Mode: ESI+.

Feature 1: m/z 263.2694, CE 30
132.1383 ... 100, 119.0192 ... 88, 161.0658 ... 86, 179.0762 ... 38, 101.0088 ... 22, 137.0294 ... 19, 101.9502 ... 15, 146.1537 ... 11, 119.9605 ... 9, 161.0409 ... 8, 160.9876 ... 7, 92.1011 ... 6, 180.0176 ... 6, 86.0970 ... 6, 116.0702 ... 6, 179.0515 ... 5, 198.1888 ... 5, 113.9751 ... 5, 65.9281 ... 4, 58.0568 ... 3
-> Ion formula probably C14H35N2O2+. Much of the strong signal is not assigned to this ion. The spectrum may be mixed. Observed at 3.5 min.

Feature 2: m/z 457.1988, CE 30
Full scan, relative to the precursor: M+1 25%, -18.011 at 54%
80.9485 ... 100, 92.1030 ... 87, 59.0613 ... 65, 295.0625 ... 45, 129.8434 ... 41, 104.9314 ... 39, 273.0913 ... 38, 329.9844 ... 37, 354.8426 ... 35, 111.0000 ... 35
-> The ion is C24H34KO6+. Another ion of the same compound would help confirm this. Much of the strong signal is not assigned to this ion. Observed at 3.5 min.

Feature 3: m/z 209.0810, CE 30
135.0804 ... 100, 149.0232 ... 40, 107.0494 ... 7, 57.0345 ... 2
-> C11H13O4+; most likely C11H12O4 as [M+H]+. No structure assigned. Confidence 0.79. The spectrum may be mixed. Observed at 3.5 min.
Fragment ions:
149.0232: C8H5O3+ loss of C3H8O
135.0804: C9H11O+ loss of C2H2O3
107.0494: C7H7O+

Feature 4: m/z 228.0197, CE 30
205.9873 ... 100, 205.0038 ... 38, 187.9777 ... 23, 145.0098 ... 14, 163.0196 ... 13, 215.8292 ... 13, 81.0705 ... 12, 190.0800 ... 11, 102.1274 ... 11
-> Reads as inorganic or metal-containing ion. This scan alone may not settle the call. Confidence 0.78. The spectrum may be mixed. Observed at 3.5 min.

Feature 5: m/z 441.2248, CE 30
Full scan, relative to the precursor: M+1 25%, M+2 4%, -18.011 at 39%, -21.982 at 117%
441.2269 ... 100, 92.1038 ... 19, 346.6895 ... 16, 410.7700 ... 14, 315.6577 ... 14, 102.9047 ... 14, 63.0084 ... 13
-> The ion is C24H34NaO6+. Another ion of the same compound would help confirm this. Observed at 3.5 min.

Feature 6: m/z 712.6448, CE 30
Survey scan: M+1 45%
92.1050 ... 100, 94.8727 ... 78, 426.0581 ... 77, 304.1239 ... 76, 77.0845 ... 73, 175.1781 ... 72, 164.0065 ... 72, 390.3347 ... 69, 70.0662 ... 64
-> Ion formula probably C43H86NO6+. This scan alone may not settle the call. Much of the strong signal is not assigned to this ion. Observed at 3.5 min.

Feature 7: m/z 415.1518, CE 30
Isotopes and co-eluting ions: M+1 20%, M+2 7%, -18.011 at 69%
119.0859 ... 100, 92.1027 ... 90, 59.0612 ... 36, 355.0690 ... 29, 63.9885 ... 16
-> The ion is C21H28KO6+. Another ion of the same compound would help confirm this. Much of the strong signal is not assigned to this ion. Observed at 3.5 min.

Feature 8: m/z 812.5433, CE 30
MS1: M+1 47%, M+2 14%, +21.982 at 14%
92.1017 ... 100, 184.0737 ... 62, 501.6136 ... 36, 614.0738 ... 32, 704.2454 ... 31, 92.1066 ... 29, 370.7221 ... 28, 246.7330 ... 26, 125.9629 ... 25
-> Ion formula probably C44H79NO10P+. This scan alone may not settle the call. Much of the strong signal is not assigned to this ion. Observed at 3.5 min.

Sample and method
Species: Homo sapiens
Instrument: Thermo Q Exactive Orbitrap
Sample metadata: material: cultured CD34+-derived reticulocytes; method: lipidomics, positive mode; extract: MeOH:MeCN:H2O (5:3:2)
Title: Complete absence of GLUT1 does not impair human terminal erythroid differentiation
Repository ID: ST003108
